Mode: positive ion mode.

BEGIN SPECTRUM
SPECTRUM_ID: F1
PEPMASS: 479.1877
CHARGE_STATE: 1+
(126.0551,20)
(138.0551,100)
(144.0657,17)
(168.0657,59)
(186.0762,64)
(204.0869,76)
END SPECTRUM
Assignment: [M+H-H2O]+ of C19H32N2O13; probably (NAG)(NAM)-None, CC(=O)NC1C(OC2C(CO)OC(O)C(NC(C)=O)C2OC(C)C(=O)O)OC(CO)C(O)C1O or a near isomer. Confidence 0.81. Observed at 0.6 min.
Fragment ions: m/z 126.0551 C6H8NO2+; m/z 138.0551 C7H8NO2+; m/z 144.0657 C6H10NO3+; m/z 168.0657 C8H10NO3+; m/z 186.0762 C8H12NO4+; m/z 204.0869 C8H14NO5+
Chance of each structure: (NAG)(NAM)-None, CC(=O)NC1C(OC2C(CO)OC(O)C(NC(C)=O)C2OC(C)C(=O)O)OC(CO)C(O)C1O as [M+H-H2O]+: 48%; (NAG)(anNAM)-None, CC(=O)NC1C(OC2C3COC(O3)C(NC(C)=O)C2OC(C)C(=O)O)OC(CO)C(O)C1O as [M+H]+: 7%; beta-MurNAc-(1->4)-GlcpNAc, CC(=O)NC1C(O)OC(CO)C(OC2OC(CO)C(O)C(OC(C)C(=O)O)C2NC(C)=O)C1O as [M+H-H2O]+: 7%; CC(=O)NC1C(OC(=O)C(C)OC2C(O)C(CO)OC(O)C2NC(C)=O)OC(CO)C(O)C1O as [M+H-H2O]+: 3%; something else: 35%

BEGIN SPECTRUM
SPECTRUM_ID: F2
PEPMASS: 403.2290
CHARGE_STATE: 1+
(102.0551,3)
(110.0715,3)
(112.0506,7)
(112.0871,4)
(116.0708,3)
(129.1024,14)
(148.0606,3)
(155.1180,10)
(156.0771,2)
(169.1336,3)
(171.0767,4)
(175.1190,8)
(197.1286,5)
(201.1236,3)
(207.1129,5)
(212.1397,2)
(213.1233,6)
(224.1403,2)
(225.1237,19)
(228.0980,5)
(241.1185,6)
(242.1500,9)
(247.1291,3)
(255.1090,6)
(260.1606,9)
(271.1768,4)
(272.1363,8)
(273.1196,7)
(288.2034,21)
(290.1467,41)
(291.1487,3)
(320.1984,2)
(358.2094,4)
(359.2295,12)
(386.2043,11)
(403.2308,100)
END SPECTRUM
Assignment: Ion formula probably C16H31N6O6+. Another ion of the same compound would help confirm this. Confidence 0.54. Observed at 0.7 min.
Fragment ions: m/z 102.0551 C4H8NO2+; m/z 110.0715 C5H8N3+; m/z 112.0506 C4H6N3O+; m/z 112.0871 C5H10N3+; m/z 116.0708 C5H10NO2+; m/z 129.1024 C6H13N2O+; m/z 148.0606 C5H10NO4+; m/z 155.1180 C8H15N2O+; m/z 156.0771 C6H10N3O2+; m/z 169.1336 C9H17N2O+; m/z 171.0767 C7H11N2O3+; m/z 175.1190 C6H15N4O2+; m/z 197.1286 C10H17N2O2+; m/z 201.1236 C9H17N2O3+; m/z 207.1129 C11H15N2O2+; m/z 212.1397 C10H18N3O2+; m/z 213.1233 C10H17N2O3+; m/z 224.1403 C11H18N3O2+; m/z 225.1237 C11H17N2O3+; m/z 228.0980 C9H14N3O4+; m/z 241.1185 C11H17N2O4+; m/z 242.1500 C11H20N3O3+; m/z 247.1291 C10H19N2O5+; m/z 255.1090 C10H15N4O4+; m/z 260.1606 C11H22N3O4+; m/z 271.1768 C12H23N4O3+; m/z 272.1363 C10H18N5O4+; m/z 273.1196 C10H17N4O5+; m/z 288.2034 C12H26N5O3+; m/z 290.1467 C10H20N5O5+; m/z 358.2094 C15H28N5O5+ (CH3NO lost); m/z 386.2043 C16H28N5O6+ (NH3 lost); m/z 403.2308 C16H31N6O6+ precursor

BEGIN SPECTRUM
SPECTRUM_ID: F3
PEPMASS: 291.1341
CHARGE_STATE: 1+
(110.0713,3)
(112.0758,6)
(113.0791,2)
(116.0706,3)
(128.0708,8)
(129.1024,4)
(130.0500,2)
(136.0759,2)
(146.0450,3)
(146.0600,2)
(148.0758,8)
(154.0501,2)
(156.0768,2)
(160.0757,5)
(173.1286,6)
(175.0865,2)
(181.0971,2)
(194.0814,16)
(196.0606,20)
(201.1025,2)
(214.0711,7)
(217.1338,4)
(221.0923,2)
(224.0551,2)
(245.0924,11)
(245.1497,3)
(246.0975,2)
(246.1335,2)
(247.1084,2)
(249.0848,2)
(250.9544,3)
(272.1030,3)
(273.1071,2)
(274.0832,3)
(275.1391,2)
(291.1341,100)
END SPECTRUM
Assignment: Likely formula C15H18N2O4 ([M+H]+, ion C15H19N2O4+). This scan alone may not settle the call. Confidence 0.73. Observed at 0.6 min.
Fragment ions: m/z 112.0758 C6H10NO+; m/z 116.0706 C5H10NO2+; m/z 128.0708 C6H10NO2+; m/z 129.1024 C6H13N2O+; m/z 130.0500 C5H8NO3+; m/z 136.0759 C8H10NO+; m/z 146.0450 C5H8NO4+; m/z 146.0600 C9H8NO+; m/z 148.0758 C9H10NO+; m/z 154.0501 C7H8NO3+; m/z 160.0757 C10H10NO+; m/z 175.0865 C10H11N2O+; m/z 181.0971 C9H13N2O2+; m/z 194.0814 C10H12NO3+ (C5H7NO lost); m/z 196.0606 C9H10NO4+ (C6H9N lost); m/z 201.1025 C12H13N2O+ (C3H6O3 lost); m/z 217.1338 C13H17N2O+ (C2H2O3 lost); m/z 221.0923 C11H13N2O3+ (C4H6O lost); m/z 245.0924 C13H13N2O3+ (C2H6O lost); m/z 247.1084 C13H15N2O3+ (C2H4O lost); m/z 291.1341 C15H19N2O4+ precursor
Chance of each structure for C15H18N2O4 [M+H]+: 2-(butanoylamino)-3-(5-hydroxy-1H-indol-3-yl)propanoic acid, CCCC(=O)NC(Cc1c[nH]c2ccc(O)cc12)C(=O)O: 31%; something else: 69%

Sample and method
Source: Paraburkholderia sp. GV052
MS platform: Q Exactive
Method: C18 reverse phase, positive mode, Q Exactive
Strain: Paraburkholderia sp. GV052
Medium: R2A
Extract: methanol-water (1:1)
Material: culture supernatant
Study: Populus trees 153 microbial isolates
